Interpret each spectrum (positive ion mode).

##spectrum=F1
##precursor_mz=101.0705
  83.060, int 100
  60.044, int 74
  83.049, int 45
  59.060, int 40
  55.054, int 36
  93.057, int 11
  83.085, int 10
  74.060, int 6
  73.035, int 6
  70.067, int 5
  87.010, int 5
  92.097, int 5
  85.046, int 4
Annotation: Ion formula probably C4H9N2O+. It comes off at 4.3 min.
Fragment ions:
  59.060 C2H7N2+
  60.044 C2H6NO+
  74.060 C3H8NO+
  83.060 C4H7N2+

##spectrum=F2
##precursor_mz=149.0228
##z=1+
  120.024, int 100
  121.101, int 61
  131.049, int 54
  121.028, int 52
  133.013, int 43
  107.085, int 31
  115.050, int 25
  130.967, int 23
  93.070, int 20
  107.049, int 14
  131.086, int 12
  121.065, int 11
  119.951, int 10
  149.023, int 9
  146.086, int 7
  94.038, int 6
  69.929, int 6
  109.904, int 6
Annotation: Ion formula probably C8H5O3+. The call may need more than this one scan. Some main peaks are unassigned, so the spectrum may be mixed. It comes off at 4.4 min.

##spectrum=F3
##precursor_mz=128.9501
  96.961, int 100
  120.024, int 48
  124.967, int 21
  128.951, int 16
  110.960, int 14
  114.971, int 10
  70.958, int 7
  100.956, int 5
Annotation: Likely inorganic or metal-containing ion. It comes off at 4.4 min.

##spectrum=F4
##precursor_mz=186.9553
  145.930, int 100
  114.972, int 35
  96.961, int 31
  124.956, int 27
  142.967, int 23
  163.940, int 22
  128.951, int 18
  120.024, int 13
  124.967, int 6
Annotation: Likely inorganic or metal-containing ion. It comes off at 4.5 min.

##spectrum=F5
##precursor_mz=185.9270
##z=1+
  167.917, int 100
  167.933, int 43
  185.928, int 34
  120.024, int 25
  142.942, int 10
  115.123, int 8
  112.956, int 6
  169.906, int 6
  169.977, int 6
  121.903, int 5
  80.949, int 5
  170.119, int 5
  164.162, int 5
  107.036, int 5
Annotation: Ion formula probably C4H3Cl3NO+. It comes off at 4.6 min.
Fragment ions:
  112.956 C2H3Cl2O+
  167.917 C4HCl3N+
  185.928 C4H3Cl3NO+ (precursor)

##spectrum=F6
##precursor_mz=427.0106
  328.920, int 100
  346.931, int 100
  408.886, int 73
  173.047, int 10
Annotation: Likely inorganic or metal-containing ion. It comes off at 5.3 min.

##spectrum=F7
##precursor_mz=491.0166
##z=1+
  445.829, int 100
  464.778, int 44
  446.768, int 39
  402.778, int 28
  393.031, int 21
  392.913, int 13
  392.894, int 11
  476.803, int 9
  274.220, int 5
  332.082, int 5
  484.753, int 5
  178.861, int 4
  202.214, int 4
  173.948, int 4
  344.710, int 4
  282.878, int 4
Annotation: Likely inorganic or metal-containing ion. It comes off at 5.3 min.

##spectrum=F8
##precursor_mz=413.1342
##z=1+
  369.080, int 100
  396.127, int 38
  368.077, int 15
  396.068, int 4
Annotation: Likely metal adduct ion. It comes off at 5.9 min.

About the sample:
Source given for the study: environmental samples
Mass spectrometer: LTQ Orbitrap Velos Pro
Preparation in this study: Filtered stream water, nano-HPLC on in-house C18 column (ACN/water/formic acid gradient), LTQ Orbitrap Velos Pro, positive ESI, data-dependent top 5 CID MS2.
Time: day 28
Treatment: DBNPA biocide
Setting: Alex Branch stream
Material: stream water
Health: hydraulic fracturing impacted
Microcosm type: abiotic
Study: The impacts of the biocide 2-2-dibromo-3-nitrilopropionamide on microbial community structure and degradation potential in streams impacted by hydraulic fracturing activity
